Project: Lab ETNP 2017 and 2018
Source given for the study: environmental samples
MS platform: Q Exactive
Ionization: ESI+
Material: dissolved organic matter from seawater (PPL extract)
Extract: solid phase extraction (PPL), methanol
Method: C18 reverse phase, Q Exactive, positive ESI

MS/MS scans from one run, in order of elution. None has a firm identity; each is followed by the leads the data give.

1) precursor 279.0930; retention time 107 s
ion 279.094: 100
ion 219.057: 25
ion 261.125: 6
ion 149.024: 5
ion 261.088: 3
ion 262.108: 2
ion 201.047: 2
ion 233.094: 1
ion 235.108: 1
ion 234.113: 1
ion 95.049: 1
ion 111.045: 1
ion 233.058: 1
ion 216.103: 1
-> Tentative composition C18H16OP+.

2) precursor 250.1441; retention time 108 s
ion 250.144: 100 "C14H20NO3+ (precursor)"
ion 232.096: 6
ion 232.134: 5 "C14H18NO2+ loss of H2O"
ion 222.044: 3
ion 204.101: 3 "C12H14NO2+ loss of C2H6O"
ion 113.060: 2 "C6H9O2+"
ion 204.139: 2 "C13H18NO+ loss of CH2O2"
ion 126.055: 2 "C6H8NO2+"
ion 141.055: 2 "C7H9O3+"
ion 178.088: 2
ion 206.118: 2 "C12H16NO2+ loss of C2H4O"
ion 222.112: 1 "C12H16NO3+ loss of C2H4"
ion 182.081: 1 "C9H12NO3+ loss of C5H8"
ion 158.082: 1 "C7H12NO3+ loss of C7H8"
-> Composition C14H20NO3+; not identified further.

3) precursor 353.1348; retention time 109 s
ion 353.135: 100 "C16H21N2O7+ (precursor)"
ion 335.125: 47 "C16H19N2O6+ loss of H2O"
ion 335.086: 20
ion 317.113: 16 "C16H17N2O5+ loss of 2 H2O"
ion 307.092: 15 "C14H15N2O6+ loss of C2H6O"
ion 336.111: 12
ion 289.116: 11 "C12H19NO7+•"
ion 293.112: 10
ion 307.129: 10 "C15H19N2O5+ loss of CH2O2"
ion 291.135: 8 "C15H19N2O4+ loss of CH2O3"
ion 218.083: 8
ion 317.075: 8
ion 290.102: 7 "C15H16NO5+ loss of CH5NO2"
ion 110.060: 7 "C6H8NO+"
-> Tentative composition C16H21N2O7+.

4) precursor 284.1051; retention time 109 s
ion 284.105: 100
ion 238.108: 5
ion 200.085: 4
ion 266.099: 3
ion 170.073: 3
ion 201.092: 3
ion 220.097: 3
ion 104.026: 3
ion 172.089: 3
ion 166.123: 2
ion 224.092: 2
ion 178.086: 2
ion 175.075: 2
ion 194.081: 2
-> Reads as calcium adduct ion (CaC11H20N2O4+).

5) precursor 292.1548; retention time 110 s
ion 292.156: 100 "C16H22NO4+ (precursor)"
ion 192.138: 5 "C12H18NO+"
ion 274.147: 3
ion 274.111: 2
ion 247.108: 2
ion 246.150: 2 "C15H20NO2+ loss of CH2O2"
ion 162.091: 1 "C10H12NO+"
ion 128.071: 1 "C6H10NO2+"
ion 232.097: 1 "C13H14NO3+ loss of C3H8O"
ion 232.134: 1 "C14H18NO2+ loss of C2H4O2"
ion 275.105: 1
ion 161.080: 1 "C7H13O4+"
ion 190.087: 1 "C11H12NO2+"
ion 275.138: 1
-> Ion C16H22NO4+, likely [M+H]+ of C16H21NO4; structure open.
Chance of each structure for C16H21NO4 [M+H]+: 26% 4-cyano-4-(3,4-dimethoxyphenyl)-5-methylhexanoic acid, COc1ccc(C(C#N)(CCC(=O)O)C(C)C)cc1OC; 13% CCN(CC)c1ccc2c(c1)OC(=O)C(CC(=O)O)C2C; 3% CC(=O)CCC(C)(O)c1cc2c(c(C)n1)OCC2(C)C=O; 58% not listed

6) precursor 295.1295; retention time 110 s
ion 295.130: 100 "C14H19N2O5+ (precursor)"
ion 277.119: 32 "C14H17N2O4+ loss of H2O"
ion 168.090: 16 "C8H12N2O2+•"
ion 249.125: 8
ion 259.108: 8 "C14H15N2O3+ loss of 2 H2O"
ion 277.083: 7
ion 221.118: 6 "C13H17O3+ loss of CH2N2O2"
ion 249.087: 5 "C12H13N2O4+ loss of C2H6O"
ion 85.029: 5 "C4H5O2+"
ion 232.098: 4 "C13H14NO3+ loss of CH5NO2"
ion 123.080: 4 "C8H11O+"
ion 231.114: 4 "C13H15N2O2+ loss of CH2O2 + H2O"
ion 122.071: 4
ion 175.075: 4 "C11H11O2+"
-> Tentative composition C14H19N2O5+.

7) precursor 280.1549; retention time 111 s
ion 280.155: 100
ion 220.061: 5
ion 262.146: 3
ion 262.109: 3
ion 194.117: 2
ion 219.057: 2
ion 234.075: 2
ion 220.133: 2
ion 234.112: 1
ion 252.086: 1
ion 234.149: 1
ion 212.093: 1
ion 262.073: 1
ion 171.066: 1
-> Tentative composition C15H22NO4+.

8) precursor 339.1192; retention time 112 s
ion 339.118: 100 "C15H19N2O7+ (precursor)"
ion 321.108: 74 "C15H17N2O6+ loss of H2O"
ion 321.145: 33
ion 293.114: 32 "C14H17N2O5+ loss of CH2O2"
ion 275.102: 21 "C14H15N2O4+ loss of CH2O2 + H2O"
ion 303.096: 18
ion 322.094: 17
ion 279.098: 12 "C13H15N2O5+ loss of C2H4O2"
ion 232.098: 11
ion 294.097: 11 "C14H16NO6+ loss of CH3NO"
ion 277.119: 10 "C14H17N2O4+ loss of CH2O3"
ion 303.131: 10
ion 276.087: 10 "C14H14NO5+ loss of CH5NO2"
ion 248.092: 10 "C13H14NO4+ loss of C2H5NO3"
-> Ion C15H19N2O7+, likely [M+H]+ of C15H18N2O7; structure open.
